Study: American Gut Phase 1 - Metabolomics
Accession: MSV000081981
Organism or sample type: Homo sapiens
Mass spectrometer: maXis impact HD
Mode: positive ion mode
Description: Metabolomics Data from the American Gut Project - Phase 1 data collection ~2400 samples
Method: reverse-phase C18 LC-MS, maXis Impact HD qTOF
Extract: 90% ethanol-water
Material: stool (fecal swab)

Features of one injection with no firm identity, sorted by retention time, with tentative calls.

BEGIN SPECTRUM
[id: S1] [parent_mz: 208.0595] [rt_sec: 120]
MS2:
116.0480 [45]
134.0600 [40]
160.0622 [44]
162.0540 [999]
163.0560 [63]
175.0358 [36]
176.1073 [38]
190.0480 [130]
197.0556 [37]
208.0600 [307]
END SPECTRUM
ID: C10H10NO4+; most likely C10H9NO4 as [M+H]+. No structure assigned. This scan alone may not settle the call.
Chance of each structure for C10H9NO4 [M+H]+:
2-(6-hydroxy-2-oxo-1,3-dihydroindol-3-yl)acetic acid, O=C(O)CC1C(=O)Nc2cc(O)ccc21: 7%
2-(7-hydroxy-2-oxo-1,3-dihydroindol-3-yl)acetic acid, O=C(O)CC1C(=O)Nc2c(O)cccc21: 6%
2-(5-hydroxy-2-oxo-1,3-dihydroindol-3-yl)acetic acid, O=C(O)CC1C(=O)Nc2ccc(O)cc21 (in silico): 4%
something else: 83%
Annotated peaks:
208.0600 C10H10NO4+ (precursor)
190.0480 C10H8NO3+ (loss of H2O)
162.0540 C9H8NO2+ (loss of CH2O2)
116.0480 C8H6N+ (loss of C2H4O4)

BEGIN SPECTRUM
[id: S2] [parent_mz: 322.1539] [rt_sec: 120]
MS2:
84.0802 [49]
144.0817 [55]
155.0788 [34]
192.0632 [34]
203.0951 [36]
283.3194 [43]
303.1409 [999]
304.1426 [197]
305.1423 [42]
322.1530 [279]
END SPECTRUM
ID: Best ion formula, uncertain: C19H20N3O2+. This scan alone may not settle the call.

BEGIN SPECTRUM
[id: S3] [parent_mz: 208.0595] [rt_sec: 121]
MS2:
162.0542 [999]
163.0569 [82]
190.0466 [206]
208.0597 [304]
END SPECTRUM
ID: C10H10NO4+; most likely C10H9NO4 as [M+H]+. No structure assigned. This scan alone may not settle the call.
Annotated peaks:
208.0597 C10H10NO4+ (precursor)
162.0542 C9H8NO2+ (loss of CH2O2)

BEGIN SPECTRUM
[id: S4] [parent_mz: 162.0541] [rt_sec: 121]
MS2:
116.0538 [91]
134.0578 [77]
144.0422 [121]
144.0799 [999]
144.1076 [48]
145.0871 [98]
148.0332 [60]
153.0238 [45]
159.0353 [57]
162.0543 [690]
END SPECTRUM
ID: Composition C9H8NO2+; not identified further. May be an in-source fragment. Much of the strong signal is not assigned to this ion.

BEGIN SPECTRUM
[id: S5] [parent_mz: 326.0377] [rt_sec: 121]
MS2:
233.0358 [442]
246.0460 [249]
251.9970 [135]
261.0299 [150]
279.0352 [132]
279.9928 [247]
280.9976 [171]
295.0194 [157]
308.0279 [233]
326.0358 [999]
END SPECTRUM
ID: [M+H]+ of C11H11N5O3S2, probably Urothion, CSc1c(C(O)CO)sc2nc3nc(N)[nH]c(=O)c3nc12.

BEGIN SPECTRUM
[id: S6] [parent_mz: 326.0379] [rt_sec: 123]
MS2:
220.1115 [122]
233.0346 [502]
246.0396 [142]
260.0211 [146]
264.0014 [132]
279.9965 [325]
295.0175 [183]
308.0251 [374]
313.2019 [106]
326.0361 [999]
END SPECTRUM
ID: C11H12N5O3S2+; most likely C11H11N5O3S2 as [M+H]+. No structure assigned.

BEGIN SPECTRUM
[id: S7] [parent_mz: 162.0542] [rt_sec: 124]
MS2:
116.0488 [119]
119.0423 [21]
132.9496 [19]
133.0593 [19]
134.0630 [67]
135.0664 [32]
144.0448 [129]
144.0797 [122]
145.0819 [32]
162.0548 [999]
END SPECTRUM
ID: Composition C9H8NO2+; not identified further. This scan alone may not settle the call.

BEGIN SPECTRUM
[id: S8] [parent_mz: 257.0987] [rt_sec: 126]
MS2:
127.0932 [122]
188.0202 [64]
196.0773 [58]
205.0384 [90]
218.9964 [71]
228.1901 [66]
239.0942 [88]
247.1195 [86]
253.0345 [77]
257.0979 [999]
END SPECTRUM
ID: Best ion formula, uncertain: C7H17N2O8+. May be an in-source fragment.
